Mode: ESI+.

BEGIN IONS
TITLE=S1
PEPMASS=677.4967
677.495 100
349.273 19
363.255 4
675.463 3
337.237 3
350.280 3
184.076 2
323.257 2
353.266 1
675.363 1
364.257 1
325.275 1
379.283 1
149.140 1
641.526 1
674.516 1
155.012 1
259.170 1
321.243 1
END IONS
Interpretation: Tentative formulas, best first: C35H69N2O10+ (score 0.09, explains 75%). By mass alone: 149.140 C5H17N4O+. Elutes at 9.7 min.

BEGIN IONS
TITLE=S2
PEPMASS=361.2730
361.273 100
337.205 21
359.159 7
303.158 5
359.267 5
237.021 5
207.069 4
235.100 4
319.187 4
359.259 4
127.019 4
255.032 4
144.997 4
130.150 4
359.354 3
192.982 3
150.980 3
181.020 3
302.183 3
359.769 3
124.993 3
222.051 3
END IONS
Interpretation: Ion formula C21H38NaO3+; adduct and structure open. Another ion of the same compound would help confirm this. Elutes at 9.8 min.

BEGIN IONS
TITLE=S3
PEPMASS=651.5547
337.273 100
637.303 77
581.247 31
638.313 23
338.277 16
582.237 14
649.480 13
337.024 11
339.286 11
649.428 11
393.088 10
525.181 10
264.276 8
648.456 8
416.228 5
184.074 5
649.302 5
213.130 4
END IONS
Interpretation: Ion formula C38H76NaO6+; adduct and structure open. A better scan would help confirm this. Much of the strong signal is not assigned to this ion. Elutes at 10.3 min.

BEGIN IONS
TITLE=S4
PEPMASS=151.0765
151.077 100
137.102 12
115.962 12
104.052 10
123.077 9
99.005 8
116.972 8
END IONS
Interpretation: Ion formula C9H11O2+; adduct and structure open. A better scan would help confirm this. Elutes at 10.8 min.

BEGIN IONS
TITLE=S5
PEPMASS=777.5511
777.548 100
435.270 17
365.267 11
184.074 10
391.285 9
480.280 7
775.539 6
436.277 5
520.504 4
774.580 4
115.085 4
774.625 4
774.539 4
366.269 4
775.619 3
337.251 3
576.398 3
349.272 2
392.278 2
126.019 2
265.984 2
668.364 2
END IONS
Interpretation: By mass alone: 126.019 C5H4NO3+. Elutes at 11.8 min.

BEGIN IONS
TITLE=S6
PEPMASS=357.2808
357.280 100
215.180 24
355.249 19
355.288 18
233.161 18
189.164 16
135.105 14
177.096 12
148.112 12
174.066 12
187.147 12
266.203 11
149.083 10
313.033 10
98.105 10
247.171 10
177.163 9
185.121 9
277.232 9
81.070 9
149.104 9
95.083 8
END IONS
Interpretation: Tentative composition C24H37O2+. May be an in-source fragment. Elutes at 12.5 min.

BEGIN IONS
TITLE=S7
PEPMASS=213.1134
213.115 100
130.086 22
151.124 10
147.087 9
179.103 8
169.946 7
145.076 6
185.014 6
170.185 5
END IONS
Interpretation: By mass alone: 145.076 C9H9N2+. Elutes at 13.8 min.

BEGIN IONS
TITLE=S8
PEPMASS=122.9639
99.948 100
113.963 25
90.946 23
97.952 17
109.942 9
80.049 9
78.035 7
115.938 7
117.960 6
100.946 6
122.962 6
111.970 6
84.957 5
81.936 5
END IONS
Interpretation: Probably not a sample metabolite as such: iron adduct ion, FeC3H3N2+. Estimated probability 0.94. Elutes at 15.0 min.

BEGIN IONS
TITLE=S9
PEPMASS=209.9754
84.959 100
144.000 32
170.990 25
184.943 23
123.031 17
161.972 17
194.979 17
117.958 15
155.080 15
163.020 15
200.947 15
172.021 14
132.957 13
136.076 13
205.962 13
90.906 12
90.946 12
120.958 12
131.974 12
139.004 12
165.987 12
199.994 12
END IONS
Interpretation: Losses from the precursor: CH4S to 161.972. Elutes at 15.0 min.

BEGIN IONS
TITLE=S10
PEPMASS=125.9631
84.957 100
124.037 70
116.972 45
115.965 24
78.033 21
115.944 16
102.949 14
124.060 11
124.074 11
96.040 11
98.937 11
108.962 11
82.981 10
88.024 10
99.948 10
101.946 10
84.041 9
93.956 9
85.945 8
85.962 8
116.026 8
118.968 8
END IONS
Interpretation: Likely inorganic or metal-containing ion. Estimated probability 0.65. Elutes at 15.0 min.

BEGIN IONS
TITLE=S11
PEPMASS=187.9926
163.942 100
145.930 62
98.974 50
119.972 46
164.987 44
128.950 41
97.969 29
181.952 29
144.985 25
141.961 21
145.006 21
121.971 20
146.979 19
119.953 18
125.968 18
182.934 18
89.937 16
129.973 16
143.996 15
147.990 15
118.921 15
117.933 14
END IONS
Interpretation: Likely inorganic or metal-containing ion. Estimated probability 0.65. Elutes at 15.0 min.

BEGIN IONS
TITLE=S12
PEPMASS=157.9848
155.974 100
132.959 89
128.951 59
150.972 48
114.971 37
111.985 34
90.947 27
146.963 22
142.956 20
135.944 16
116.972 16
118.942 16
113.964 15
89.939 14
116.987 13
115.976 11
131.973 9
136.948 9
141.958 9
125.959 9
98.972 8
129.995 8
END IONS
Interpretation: Likely inorganic or metal-containing ion. Estimated probability 0.65. Elutes at 15.0 min.

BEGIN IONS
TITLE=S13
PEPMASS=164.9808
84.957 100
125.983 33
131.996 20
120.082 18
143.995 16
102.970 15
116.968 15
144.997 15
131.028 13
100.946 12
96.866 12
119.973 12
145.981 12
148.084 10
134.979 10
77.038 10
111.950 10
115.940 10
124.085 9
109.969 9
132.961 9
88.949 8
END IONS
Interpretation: Likely inorganic or metal-containing ion. Estimated probability 0.65. Elutes at 15.0 min.

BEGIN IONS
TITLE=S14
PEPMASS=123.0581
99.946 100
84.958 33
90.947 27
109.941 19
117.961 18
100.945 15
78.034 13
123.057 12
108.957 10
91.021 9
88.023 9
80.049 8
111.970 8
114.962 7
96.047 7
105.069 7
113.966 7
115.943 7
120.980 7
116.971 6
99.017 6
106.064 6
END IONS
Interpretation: Not annotated. Elutes at 15.0 min.

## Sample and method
Species: Mus musculus
MS platform: maXis
Antibiotics: none
Strain: C57Bl/6
Material: feces
Genotype: Iga knockout
Method: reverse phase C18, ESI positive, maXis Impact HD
Treatment: normal chow diet
Health: no IgA
Time: 6 months
Extract: ethanol-water (9:1)
Dataset: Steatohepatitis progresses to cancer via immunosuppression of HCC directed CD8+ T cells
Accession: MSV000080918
